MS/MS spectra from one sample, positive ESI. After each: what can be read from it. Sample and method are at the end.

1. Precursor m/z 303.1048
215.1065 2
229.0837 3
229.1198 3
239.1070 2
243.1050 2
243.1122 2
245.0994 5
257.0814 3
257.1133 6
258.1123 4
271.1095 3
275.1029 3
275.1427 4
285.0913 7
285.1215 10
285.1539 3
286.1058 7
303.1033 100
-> Probably not a sample metabolite as such: calcium adduct ion, CaC11H23N2O3S+. It comes off at 187 s.

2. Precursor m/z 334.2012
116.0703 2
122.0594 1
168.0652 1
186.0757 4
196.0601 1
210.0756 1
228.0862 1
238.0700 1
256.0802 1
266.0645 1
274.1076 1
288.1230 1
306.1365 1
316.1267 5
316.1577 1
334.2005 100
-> Tentative composition C19H28NO4+. A better scan would help confirm this. It comes off at 188 s.

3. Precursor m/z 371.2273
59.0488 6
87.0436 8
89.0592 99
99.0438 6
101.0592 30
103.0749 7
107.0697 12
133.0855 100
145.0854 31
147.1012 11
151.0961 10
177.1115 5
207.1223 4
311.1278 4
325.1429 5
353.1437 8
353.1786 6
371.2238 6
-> [M+H]+ of C16H34O9; a weak lead is Octaethylene glycol, OCCOCCOCCOCCOCCOCCOCCOCCO or something close to it. It comes off at 189 s.
Candidates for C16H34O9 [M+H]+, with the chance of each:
Octaethylene glycol, OCCOCCOCCOCCOCCOCCOCCOCCO, p=0.43
COC(COCCOCCOCCOCCOCCOCCO)OC, p=0.04
other, p=0.53
Assigned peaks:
m/z 371.2238 C16H35O9+ (precursor)
m/z 207.1223 C9H19O5+ (C7H16O4 lost)
m/z 177.1115 C8H17O4+ (C8H18O5 lost)
m/z 151.0961 C6H15O4+
m/z 147.1012 C7H15O3+
m/z 145.0854 C7H13O3+
m/z 133.0855 C6H13O3+
m/z 107.0697 C4H11O3+
m/z 103.0749 C5H11O2+
m/z 101.0592 C5H9O2+
m/z 99.0438 C5H7O2+
m/z 89.0592 C4H9O2+
m/z 87.0436 C4H7O2+
m/z 59.0488 C3H7O+

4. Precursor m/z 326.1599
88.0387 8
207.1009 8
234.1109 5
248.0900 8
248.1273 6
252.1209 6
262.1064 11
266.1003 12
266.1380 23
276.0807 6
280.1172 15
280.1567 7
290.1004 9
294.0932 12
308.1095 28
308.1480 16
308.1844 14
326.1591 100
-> Ion C16H24NO6+, likely [M+H]+ of C16H23NO6; structure open. It comes off at 192 s.
Assigned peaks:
m/z 326.1591 C16H24NO6+ (precursor)
m/z 308.1480 C16H22NO5+ (H2O lost)
m/z 280.1172 C14H18NO5+ (C2H6O lost)
m/z 266.1380 C14H20NO4+ (C2H4O2 lost)
m/z 266.1003 C13H16NO5+ (C3H8O lost)
m/z 262.1064 C14H16NO4+ (C2H8O2 lost)
m/z 248.1273 C14H18NO3+ (C2H6O3 lost)
m/z 248.0900 C13H14NO4+ (C3H10O2 lost)
m/z 234.1109 C13H16NO3+ (C3H8O3 lost)
m/z 207.1009 C12H15O3+ (C4H9NO3 lost)
m/z 88.0387 C3H6NO2+

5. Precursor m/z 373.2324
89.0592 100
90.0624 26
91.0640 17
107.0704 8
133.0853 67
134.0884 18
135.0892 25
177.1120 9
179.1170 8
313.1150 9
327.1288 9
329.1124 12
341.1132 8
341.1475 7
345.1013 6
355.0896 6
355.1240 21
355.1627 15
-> By mass alone: 133.0853 C6H13O3+, 107.0704 C4H11O3+, 89.0592 C4H9O2+. It comes off at 194 s.

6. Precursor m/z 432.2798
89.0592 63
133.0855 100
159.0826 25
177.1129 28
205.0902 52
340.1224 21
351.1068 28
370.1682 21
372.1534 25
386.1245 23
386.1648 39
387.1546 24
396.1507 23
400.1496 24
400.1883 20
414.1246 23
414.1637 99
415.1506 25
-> The ion is C18H42NO10+. A better scan would help confirm this. It comes off at 194 s.

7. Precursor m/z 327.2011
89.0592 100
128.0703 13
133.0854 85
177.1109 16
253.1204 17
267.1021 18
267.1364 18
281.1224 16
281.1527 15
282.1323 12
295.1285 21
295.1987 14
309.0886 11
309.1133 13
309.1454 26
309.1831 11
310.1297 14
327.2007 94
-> [M+H]+ of C14H30O8; best candidate, uncertain: heptaethylene glycol, OCCOCCOCCOCCOCCOCCOCCO. It comes off at 195 s.

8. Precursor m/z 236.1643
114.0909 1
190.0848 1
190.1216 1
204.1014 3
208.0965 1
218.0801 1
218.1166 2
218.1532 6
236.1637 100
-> Ion C14H22NO2+, likely [M+H]+ of C14H21NO2; structure open. It comes off at 198 s.

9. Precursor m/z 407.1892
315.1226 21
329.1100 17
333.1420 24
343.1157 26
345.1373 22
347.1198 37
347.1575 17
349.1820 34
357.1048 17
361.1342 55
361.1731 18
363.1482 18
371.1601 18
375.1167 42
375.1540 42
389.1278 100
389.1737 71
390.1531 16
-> Reads as metal adduct ion. It comes off at 198 s.

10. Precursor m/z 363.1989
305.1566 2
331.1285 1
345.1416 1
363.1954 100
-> The ion is C15H32NaO8+. This ion alone may not settle the call. It comes off at 199 s.

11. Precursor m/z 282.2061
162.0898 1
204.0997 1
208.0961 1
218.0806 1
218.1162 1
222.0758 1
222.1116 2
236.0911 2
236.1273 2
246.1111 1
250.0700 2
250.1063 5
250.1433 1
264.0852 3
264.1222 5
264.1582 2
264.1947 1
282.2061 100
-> Tentative composition C16H28NO3+. The call may need more than this one scan. It comes off at 199 s.

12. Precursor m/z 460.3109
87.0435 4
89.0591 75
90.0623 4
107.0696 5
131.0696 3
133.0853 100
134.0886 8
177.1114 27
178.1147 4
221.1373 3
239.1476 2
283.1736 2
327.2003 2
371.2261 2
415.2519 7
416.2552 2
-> [M+NH4]+ of C20H42O10; best candidate, uncertain: PEG-10EO, CCOCCOCCOCCOCCOCCOCCOCCOCCOCCO. It comes off at 207 s.
Candidates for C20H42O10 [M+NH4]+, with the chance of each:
PEG-10EO, CCOCCOCCOCCOCCOCCOCCOCCOCCOCCO, p=0.55
other, p=0.45
Assigned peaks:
m/z 415.2519 C18H39O10+ (C2H7N lost)
m/z 177.1114 C8H17O4+
m/z 133.0853 C6H13O3+
m/z 107.0696 C4H11O3+
m/z 89.0591 C4H9O2+

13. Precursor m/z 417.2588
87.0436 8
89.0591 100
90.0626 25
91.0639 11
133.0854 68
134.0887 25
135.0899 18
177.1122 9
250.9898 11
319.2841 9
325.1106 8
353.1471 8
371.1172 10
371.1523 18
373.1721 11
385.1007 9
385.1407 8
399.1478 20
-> By mass alone: 133.0854 C6H13O3+, 89.0591 C4H9O2+, 87.0436 C4H7O2+. It comes off at 208 s.

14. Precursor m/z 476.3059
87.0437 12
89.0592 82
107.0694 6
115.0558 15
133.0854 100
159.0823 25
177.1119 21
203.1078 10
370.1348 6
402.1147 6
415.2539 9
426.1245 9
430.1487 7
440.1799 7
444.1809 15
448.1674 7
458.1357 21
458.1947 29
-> Likely decaethylene glycol, OCCOCCOCCOCCOCCOCCOCCOCCOCCOCCO (C20H42O11, [M+NH4]+). It comes off at 208 s.
Candidates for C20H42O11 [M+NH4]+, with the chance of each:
decaethylene glycol, OCCOCCOCCOCCOCCOCCOCCOCCOCCOCCO, p=0.83
other, p=0.17
Assigned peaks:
m/z 177.1119 C8H17O4+
m/z 133.0854 C6H13O3+
m/z 107.0694 C4H11O3+
m/z 89.0592 C4H9O2+
m/z 87.0437 C4H7O2+

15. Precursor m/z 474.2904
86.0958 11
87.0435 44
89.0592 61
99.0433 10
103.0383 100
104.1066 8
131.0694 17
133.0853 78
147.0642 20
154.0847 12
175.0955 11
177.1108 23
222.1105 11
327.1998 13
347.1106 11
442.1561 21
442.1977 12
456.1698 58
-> Ion C20H44NO11+, likely [M+NH4]+ of C20H40O11; structure open. A better scan would help confirm this. It comes off at 212 s.
Candidates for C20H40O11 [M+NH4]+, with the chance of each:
CCOC(=O)COCCOCCOCCOCCOCCOCCOCCOCCO (in silico), p=0.09
COC(=O)CCOCCOCCOCCOCCOCCOCCOCCOCCO, p=0.03
other, p=0.88
Assigned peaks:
m/z 327.1998 C14H31O8+ (C6H13NO3 lost)
m/z 222.1105 C12H16NO3+
m/z 177.1108 C8H17O4+
m/z 175.0955 C8H15O4+
m/z 154.0847 C8H12NO2+
m/z 147.0642 C6H11O4+
m/z 133.0853 C6H13O3+
m/z 131.0694 C6H11O3+
m/z 103.0383 C4H7O3+
m/z 99.0433 C5H7O2+
m/z 89.0592 C4H9O2+
m/z 87.0435 C4H7O2+

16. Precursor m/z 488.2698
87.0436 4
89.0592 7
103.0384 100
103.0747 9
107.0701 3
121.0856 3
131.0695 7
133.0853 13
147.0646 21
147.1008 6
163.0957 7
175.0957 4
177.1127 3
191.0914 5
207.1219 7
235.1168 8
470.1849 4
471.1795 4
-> Ion C20H42NO12+, likely [M+NH4]+ of C20H38O12; structure open. It comes off at 214 s.
Candidates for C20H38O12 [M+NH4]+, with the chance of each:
CCOC(=O)COCCOCCOCCOCCOCCOCCOCCOCC(=O)O (in silico), p=0.15
COC(=O)CCOCCOCCOCCOCCOCCOCCOCCOCC(=O)O, p=0.13
COC(=O)COCCOCCOCCOCCOCCOCCOCCOCC(=O)OC, p=0.04
CC(=O)OCCOCCOCCOCCOCCOCCOCCOCCOCC(=O)O, p=0.03
other, p=0.65
Assigned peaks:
m/z 235.1168 C10H19O6+
m/z 207.1219 C9H19O5+
m/z 191.0914 C8H15O5+
m/z 175.0957 C8H15O4+
m/z 163.0957 C7H15O4+
m/z 147.1008 C7H15O3+
m/z 147.0646 C6H11O4+
m/z 133.0853 C6H13O3+
m/z 131.0695 C6H11O3+
m/z 103.0747 C5H11O2+
m/z 103.0384 C4H7O3+
m/z 89.0592 C4H9O2+
m/z 87.0436 C4H7O2+

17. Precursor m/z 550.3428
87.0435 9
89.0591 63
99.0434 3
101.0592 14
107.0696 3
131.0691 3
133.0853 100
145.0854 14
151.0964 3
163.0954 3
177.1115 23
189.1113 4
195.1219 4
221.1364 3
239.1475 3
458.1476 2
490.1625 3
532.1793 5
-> [M+NH4]+ of C23H48O13; a weak lead is OCCOCCOCCOCC(COCCOCCO)(COCCOCCO)COCCOCCO or something close to it. It comes off at 217 s.
Assigned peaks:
m/z 195.1219 C8H19O5+
m/z 189.1113 C9H17O4+
m/z 177.1115 C8H17O4+
m/z 145.0854 C7H13O3+
m/z 133.0853 C6H13O3+
m/z 101.0592 C5H9O2+
m/z 89.0591 C4H9O2+
m/z 87.0435 C4H7O2+

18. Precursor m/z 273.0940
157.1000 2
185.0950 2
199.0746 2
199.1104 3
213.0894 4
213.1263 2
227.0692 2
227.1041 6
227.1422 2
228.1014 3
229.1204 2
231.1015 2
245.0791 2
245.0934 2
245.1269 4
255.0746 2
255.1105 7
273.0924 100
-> Probably not a sample metabolite as such: calcium adduct ion, CaC10H21N2O2S+. It comes off at 218 s.

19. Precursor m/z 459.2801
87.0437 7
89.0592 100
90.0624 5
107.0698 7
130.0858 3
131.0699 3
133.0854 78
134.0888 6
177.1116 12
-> [M+H]+ of C20H42O11; best candidate, uncertain: decaethylene glycol, OCCOCCOCCOCCOCCOCCOCCOCCOCCOCCO. It comes off at 219 s.
Candidates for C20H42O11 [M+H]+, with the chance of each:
decaethylene glycol, OCCOCCOCCOCCOCCOCCOCCOCCOCCOCCO, p=0.70
other, p=0.30
Assigned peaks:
m/z 177.1116 C8H17O4+
m/z 133.0854 C6H13O3+
m/z 107.0698 C4H11O3+
m/z 89.0592 C4H9O2+
m/z 87.0437 C4H7O2+

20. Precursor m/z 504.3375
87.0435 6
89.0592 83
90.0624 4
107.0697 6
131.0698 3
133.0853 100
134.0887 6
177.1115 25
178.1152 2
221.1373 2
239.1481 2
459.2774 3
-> [M+NH4]+ of C22H46O11; best candidate, uncertain: CCOCCOCCOCCOCCOCCOCCOCCOCCOCCOCCO. Class: Organooxygen compounds. It comes off at 220 s.
Candidates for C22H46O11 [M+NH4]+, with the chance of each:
CCOCCOCCOCCOCCOCCOCCOCCOCCOCCOCCO, p=0.64
OCCOCCOCCOCCOCCCCOCCOCCOCCOCCOCCO, p=0.03
other, p=0.33
Assigned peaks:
m/z 177.1115 C8H17O4+
m/z 133.0853 C6H13O3+
m/z 107.0697 C4H11O3+
m/z 89.0592 C4H9O2+
m/z 87.0435 C4H7O2+

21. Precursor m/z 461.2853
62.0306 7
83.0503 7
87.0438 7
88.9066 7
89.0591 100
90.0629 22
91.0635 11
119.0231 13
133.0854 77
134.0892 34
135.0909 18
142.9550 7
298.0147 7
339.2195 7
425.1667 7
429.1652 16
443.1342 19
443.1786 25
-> By mass alone: 135.0909 C8H11N2+, 133.0854 C6H13O3+, 89.0591 C4H9O2+, 87.0438 C4H7O2+. It comes off at 220 s.

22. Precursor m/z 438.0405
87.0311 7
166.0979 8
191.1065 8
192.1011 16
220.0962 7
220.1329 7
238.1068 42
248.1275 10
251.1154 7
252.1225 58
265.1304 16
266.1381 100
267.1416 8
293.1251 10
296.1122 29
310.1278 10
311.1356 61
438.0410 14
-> No confident match or formula. It comes off at 223 s.

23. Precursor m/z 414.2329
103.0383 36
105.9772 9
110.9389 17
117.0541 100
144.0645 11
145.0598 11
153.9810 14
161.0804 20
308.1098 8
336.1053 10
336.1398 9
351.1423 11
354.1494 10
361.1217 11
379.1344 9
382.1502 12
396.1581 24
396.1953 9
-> Ion C17H36NO10+, likely [M+NH4]+ of C17H32O10; structure open. A better scan would help confirm this. It comes off at 225 s.
Candidates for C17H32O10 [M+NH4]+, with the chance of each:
COC(=O)CCOCCOCCOCCOCCOCCOCC(=O)OC, p=0.16
COC(=O)CCOCCOCCOCCOCCOCCOCCC(=O)O, p=0.07
CCOC(=O)COCCOCCOCCOCCOCCOCC(=O)OC (in silico), p=0.07
other, p=0.70
Assigned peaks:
m/z 161.0804 C7H13O4+
m/z 117.0541 C5H9O3+
m/z 103.0383 C4H7O3+

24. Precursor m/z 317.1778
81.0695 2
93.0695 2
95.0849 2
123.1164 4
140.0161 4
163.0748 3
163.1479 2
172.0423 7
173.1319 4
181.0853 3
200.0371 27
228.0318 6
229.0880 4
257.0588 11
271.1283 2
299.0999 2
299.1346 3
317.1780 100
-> Probably not a sample metabolite as such: calcium adduct ion, CaC16H27N3O+. It comes off at 228 s.

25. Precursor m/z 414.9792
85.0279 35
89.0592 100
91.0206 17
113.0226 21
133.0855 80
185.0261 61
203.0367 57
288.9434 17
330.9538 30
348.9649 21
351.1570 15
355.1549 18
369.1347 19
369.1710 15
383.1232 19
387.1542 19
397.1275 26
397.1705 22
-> By mass alone: 133.0855 C6H13O3+, 113.0226 C5H5O3+, 89.0592 C4H9O2+, 85.0279 C4H5O2+. It comes off at 229 s.

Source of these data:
Source given for the study: environmental samples
Instrument: LTQ Orbitrap Elite
Setting: surf zone
Extract: PPL solid-phase extraction
Latitude and longitude as deposited: 32.63 N, 117.14 W
Material: seawater or river water
Method: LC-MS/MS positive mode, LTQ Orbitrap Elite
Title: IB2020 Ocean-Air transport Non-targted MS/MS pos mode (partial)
